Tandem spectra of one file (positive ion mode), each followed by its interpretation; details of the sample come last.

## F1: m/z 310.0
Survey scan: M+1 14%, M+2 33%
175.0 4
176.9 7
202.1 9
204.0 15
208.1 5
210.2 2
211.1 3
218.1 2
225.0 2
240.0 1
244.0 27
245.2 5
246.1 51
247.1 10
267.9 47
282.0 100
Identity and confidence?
Likely inorganic or metal-containing ion. A better scan would help confirm this. (p = 0.78). Elutes at 228 s. CE 35.

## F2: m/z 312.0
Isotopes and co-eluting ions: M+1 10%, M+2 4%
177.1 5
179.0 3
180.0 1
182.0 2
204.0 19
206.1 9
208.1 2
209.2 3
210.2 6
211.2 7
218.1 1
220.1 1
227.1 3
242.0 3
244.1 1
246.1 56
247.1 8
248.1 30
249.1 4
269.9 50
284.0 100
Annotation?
Likely inorganic or metal-containing ion. A better scan would help confirm this. (p = 0.78). Elutes at 228 s. CE 35.

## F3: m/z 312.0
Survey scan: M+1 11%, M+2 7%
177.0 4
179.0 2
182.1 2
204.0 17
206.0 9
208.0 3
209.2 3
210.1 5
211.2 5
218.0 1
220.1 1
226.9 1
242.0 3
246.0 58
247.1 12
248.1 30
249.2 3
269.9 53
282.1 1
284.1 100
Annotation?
Likely inorganic or metal-containing ion. A better scan would help confirm this. (p = 0.78). Elutes at 227 s. CE 35.

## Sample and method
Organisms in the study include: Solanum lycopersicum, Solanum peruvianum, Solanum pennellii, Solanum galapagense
Mass spectrometer: LTQ-FT (Thermo Fisher Scientific)
This injection: cultivar: Micro-Tom; organism: Solanum lycopersicum; tissue: fruit
Study: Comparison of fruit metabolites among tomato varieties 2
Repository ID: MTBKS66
